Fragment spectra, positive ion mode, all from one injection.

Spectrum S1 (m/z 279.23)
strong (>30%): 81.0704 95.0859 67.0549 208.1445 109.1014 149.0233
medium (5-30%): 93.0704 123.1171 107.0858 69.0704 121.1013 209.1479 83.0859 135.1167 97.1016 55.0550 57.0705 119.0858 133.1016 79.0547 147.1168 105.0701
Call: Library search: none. No confident formula. Fragments with one fitting formula: 147.1168 C11H15+, 135.1167 C10H15+, 97.1016 C7H13+, 83.0859 C6H11+, 79.0547 C6H7+, 69.0704 C5H9+, 67.0549 C5H7+, 57.0705 C4H9+. RT = 333 s

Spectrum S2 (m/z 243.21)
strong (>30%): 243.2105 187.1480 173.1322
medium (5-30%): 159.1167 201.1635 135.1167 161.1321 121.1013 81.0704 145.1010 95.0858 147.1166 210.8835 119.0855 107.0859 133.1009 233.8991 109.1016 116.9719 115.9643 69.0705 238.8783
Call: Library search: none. No confident formula. Fragments with one fitting formula: 173.1322 C13H17+, 159.1167 C12H15+, 147.1166 C11H15+, 145.1010 C11H13+, 135.1167 C10H15+, 133.1009 C10H13+, 121.1013 C9H13+, 119.0855 C9H11+, 109.1016 C8H13+, 107.0859 C8H11+, 95.0858 C7H11+, 81.0704 C6H9+, 69.0705 C5H9+. RT = 334 s

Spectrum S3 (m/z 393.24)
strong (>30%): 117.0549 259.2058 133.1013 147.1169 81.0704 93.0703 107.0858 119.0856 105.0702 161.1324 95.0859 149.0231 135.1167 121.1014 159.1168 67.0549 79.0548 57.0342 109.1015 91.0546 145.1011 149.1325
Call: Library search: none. No confident formula. Fragments with one fitting formula: 161.1324 C12H17+, 159.1168 C12H15+, 149.1325 C11H17+, 147.1169 C11H15+, 145.1011 C11H13+, 135.1167 C10H15+, 133.1013 C10H13+, 121.1014 C9H13+, 119.0856 C9H11+, 117.0549 C5H9O3+, 109.1015 C8H13+, 107.0858 C8H11+, 105.0702 C8H9+, 95.0859 C7H11+, 93.0703 C7H9+, 91.0546 C7H7+, 81.0704 C6H9+, 79.0548 C6H7+, 67.0549 C5H7+. Possible markers: 91.0546 (benzyl or tropylium). RT = 332 s

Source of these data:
Source: Euphorbiaceae
Instrument: Q-Exactive Plus
Preparation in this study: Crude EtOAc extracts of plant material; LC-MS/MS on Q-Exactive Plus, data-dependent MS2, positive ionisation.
Setting: New Caledonia
Method: Q-Exactive Plus, ddMS2, positive mode
Extract: ethyl acetate
Material: plant crude extract
Project: New Caledonian Euphorbiaceae part2
Repository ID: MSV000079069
